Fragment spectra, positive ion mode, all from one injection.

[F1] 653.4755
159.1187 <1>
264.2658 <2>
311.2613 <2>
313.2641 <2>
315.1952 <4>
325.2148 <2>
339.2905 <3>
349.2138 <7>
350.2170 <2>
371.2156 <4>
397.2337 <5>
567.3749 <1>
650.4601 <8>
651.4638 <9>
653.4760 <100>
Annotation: Ion formula probably C39H66NaO6+. A better scan would help confirm this. Retention 623 s.

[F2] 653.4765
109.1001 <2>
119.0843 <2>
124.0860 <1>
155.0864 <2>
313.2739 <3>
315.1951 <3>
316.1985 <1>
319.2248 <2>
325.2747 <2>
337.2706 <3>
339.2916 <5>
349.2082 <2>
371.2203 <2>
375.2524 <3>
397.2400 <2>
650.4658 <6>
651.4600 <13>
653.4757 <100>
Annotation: Ion formula probably C39H66NaO6+. A better scan would help confirm this. Retention 626 s.

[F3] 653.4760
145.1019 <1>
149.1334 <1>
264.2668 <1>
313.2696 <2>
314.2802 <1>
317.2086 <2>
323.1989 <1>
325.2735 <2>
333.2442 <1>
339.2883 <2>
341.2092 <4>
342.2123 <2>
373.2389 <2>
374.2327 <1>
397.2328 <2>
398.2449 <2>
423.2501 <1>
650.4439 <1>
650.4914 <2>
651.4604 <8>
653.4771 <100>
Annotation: Ion formula probably C39H66NaO6+. Retention 632 s.

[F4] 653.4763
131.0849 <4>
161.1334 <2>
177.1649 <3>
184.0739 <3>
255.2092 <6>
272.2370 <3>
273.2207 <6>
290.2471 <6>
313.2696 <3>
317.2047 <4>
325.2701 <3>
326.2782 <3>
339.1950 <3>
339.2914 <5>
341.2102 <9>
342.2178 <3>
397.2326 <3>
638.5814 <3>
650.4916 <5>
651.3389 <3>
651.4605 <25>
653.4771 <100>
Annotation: Ion formula probably C39H66NaO6+. Retention 637 s.

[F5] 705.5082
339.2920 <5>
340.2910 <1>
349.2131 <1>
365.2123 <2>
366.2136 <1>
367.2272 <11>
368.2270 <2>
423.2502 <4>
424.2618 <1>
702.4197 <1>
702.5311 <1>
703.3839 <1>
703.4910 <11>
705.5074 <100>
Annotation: Ion formula C43H70NaO6+; adduct and structure open. Retention 645 s.

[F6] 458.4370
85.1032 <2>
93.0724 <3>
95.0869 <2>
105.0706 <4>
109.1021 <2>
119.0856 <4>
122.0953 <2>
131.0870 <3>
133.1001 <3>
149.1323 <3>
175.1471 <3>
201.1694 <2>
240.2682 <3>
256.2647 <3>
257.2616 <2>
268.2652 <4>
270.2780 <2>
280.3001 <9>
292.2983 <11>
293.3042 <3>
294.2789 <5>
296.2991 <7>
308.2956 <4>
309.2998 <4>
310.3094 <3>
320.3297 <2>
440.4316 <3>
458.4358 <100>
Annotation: Ion formula probably C31H56NO+. Retention 651 s.

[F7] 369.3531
81.0713 <8>
83.0877 <10>
93.0694 <12> "C7H9+"
95.0863 <23> "C7H11+"
105.0708 <17> "C8H9+"
107.0859 <8> "C8H11+"
109.1017 <37> "C8H13+"
119.0869 <33>
121.1014 <20> "C9H13+"
123.1149 <10>
133.1012 <22> "C10H13+"
135.1169 <31> "C10H15+"
137.1313 <7>
147.1161 <100>
148.1187 <13>
149.1329 <21> "C11H17+"
159.1192 <9>
161.1321 <51> "C12H17+"
163.1474 <8>
175.1478 <19> "C13H19+ loss of C14H26"
177.1644 <7> "C13H21+ loss of C14H24"
189.1623 <16>
201.1649 <16> "C15H21+ loss of C12H24"
203.1754 <8>
217.1917 <6>
229.1954 <8> "C17H25+ loss of C10H20"
259.2399 <7>
369.3538 <44> "precursor"
Annotation: Ion formula C27H45+; adduct and structure open. Retention 662 s.

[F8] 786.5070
120.9672 <23>
146.0022 <5>
164.0082 <52> "C2H8NNaO4P+"
184.0722 <4>
239.2407 <3>
265.2540 <3>
415.2288 <3>
416.2243 <4>
433.2324 <5> "C19H39NaO7P+"
487.2129 <3>
623.5057 <38> "C41H67O4+ loss of C2H7NNaO4P"
624.5117 <14>
625.5165 <7>
645.4875 <100>
646.4915 <40>
647.4965 <7>
648.4800 <3>
649.5217 <32> "C39H72NO4P+•"
650.5237 <10>
663.4975 <6>
743.4642 <54> "C41H69NaO8P+ loss of C2H5N"
744.4689 <31>
745.4708 <6>
786.5083 <83> "precursor"
Annotation: Tentatively the lipid PE 38:6 (C43H74NO8P, [M+Na]+). Retention 662 s.

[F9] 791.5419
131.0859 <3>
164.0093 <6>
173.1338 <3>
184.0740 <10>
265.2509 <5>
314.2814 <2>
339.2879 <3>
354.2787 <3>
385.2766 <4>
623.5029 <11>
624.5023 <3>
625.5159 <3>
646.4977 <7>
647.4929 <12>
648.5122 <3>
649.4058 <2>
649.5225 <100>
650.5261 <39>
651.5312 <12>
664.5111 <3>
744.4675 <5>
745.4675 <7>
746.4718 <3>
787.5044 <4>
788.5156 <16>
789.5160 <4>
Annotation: Ion formula probably C45H77NO8P+. The selected precursor is its M+1 isotope peak. Retention 663 s.

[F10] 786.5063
119.0859 <3>
120.9670 <11>
121.1013 <3>
131.0866 <2>
145.9975 <2>
164.0089 <26> "C2H8NNaO4P+"
184.0743 <4>
265.2537 <4> "C18H33O+"
339.2893 <5> "C21H39O3+"
354.2811 <4>
385.2745 <4>
415.2226 <3>
487.2267 <4>
623.5047 <17>
624.5054 <8>
625.5139 <2>
645.4871 <50> "C41H66NaO4+ loss of C2H8NO4P"
646.4899 <22>
647.4952 <5>
649.5215 <100> "C39H72NO4P+•"
650.5256 <27>
663.4894 <3>
743.4633 <31> "C41H69NaO8P+ loss of C2H5N"
744.4683 <13>
745.4669 <4>
783.5619 <3>
786.5066 <43> "precursor"
Annotation: Tentatively the lipid PE 38:6 (C43H74NO8P, [M+Na]+). Retention 665 s.

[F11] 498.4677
85.1017 <6> "C6H13+"
119.0859 <8> "C9H11+"
133.1006 <6> "C10H13+"
159.1173 <5> "C12H15+"
189.1660 <6>
256.2644 <6> "C16H34NO+"
268.2652 <6> "C17H34NO+"
280.3019 <13>
292.3007 <11> "C20H38N+"
296.2939 <7>
308.2955 <6> "C20H38NO+ loss of C14H22"
320.3322 <7> "C22H42N+ loss of C12H18O"
332.3312 <7> "C23H42N+ loss of C11H18O"
478.4990 <5>
498.4685 <100> "precursor"
Annotation: Ion formula probably C34H60NO+. Retention 678 s.

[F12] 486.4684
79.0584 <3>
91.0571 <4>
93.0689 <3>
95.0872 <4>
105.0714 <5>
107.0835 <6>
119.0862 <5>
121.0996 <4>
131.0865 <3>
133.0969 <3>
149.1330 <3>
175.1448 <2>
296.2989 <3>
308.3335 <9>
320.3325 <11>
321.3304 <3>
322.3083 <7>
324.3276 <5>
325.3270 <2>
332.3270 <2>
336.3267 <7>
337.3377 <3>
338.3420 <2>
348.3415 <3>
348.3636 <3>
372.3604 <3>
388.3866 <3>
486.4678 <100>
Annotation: Ion formula probably C33H60NO+. A better scan would help confirm this. Retention 691 s.

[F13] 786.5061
109.1013 <5> "C8H13+"
120.9664 <24>
164.0095 <48> "C2H8NNaO4P+"
184.0735 <9>
252.2689 <5> "C17H34N+"
264.2692 <26> "C18H34N+"
265.2647 <12>
339.2922 <5>
354.2787 <5>
415.2219 <9> "C19H37NaO6P+"
449.2011 <5>
487.2162 <7>
623.5084 <36>
624.5087 <14>
645.4863 <100> "C41H66NaO4+ loss of C2H8NO4P"
646.4889 <40>
647.4915 <10>
649.5212 <97>
650.5225 <31>
663.5045 <9>
664.5068 <5>
743.4621 <48> "C41H69NaO8P+ loss of C2H5N"
744.4607 <24> "C40H68NNaO8P+ loss of C3H6"
745.4617 <7>
783.5477 <7>
783.8691 <10>
784.5369 <5>
786.5067 <79> "precursor"
Annotation: Ion formula probably C43H74NNaO8P+. Class: Glycerophospholipids. Retention 698 s.

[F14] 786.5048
109.0963 <4>
120.9657 <29>
146.0014 <5> "C4H5NO3P+"
164.0088 <50> "C2H8NNaO4P+"
184.0748 <10>
264.2698 <22> "C18H34N+"
265.2711 <14>
339.2890 <6>
385.2758 <8> "C25H37O3+"
415.2270 <5>
487.2266 <11>
602.5872 <6>
623.5092 <25>
624.5115 <15>
645.4866 <99> "C41H66NaO4+ loss of C2H8NO4P"
646.4103 <4>
646.4930 <47>
647.4921 <8>
649.5207 <100>
650.5252 <29>
651.5229 <4>
663.4971 <6>
743.4646 <46> "C41H69NaO8P+ loss of C2H5N"
744.4634 <19>
783.5839 <4>
783.8722 <5>
784.2090 <7>
786.5070 <96> "precursor"
Annotation: Ion formula probably C43H74NNaO8P+. Class: Glycerophospholipids. Retention 700 s.

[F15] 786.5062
120.9659 <21>
131.0867 <4>
143.0866 <3>
145.9948 <3>
164.0089 <56> "C2H8NNaO4P+"
184.0739 <3>
239.2409 <3>
415.2233 <8> "C19H37NaO6P+"
449.1995 <3>
487.2264 <6>
488.2267 <3>
623.5061 <39> "C41H67O4+ loss of C2H7NNaO4P"
624.5118 <14>
625.5134 <3>
645.4882 <100>
646.4907 <47>
647.4985 <8>
648.5006 <4>
649.5222 <43> "C39H72NO4P+•"
650.5239 <11>
663.4931 <6>
715.5278 <4>
743.4648 <61> "C41H69NaO8P+ loss of C2H5N"
744.4670 <26>
745.4690 <7>
783.8777 <4>
784.2070 <4>
786.5063 <76> "precursor"
Annotation: Tentatively the lipid PE 38:6 (C43H74NO8P, [M+Na]+). Retention 703 s.

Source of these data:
Source given for the study: food metagenome
Instrument: maXis
Sample: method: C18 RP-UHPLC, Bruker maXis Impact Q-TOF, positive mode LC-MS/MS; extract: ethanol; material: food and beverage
Data set: Global Foodomics dataset 3500
Repository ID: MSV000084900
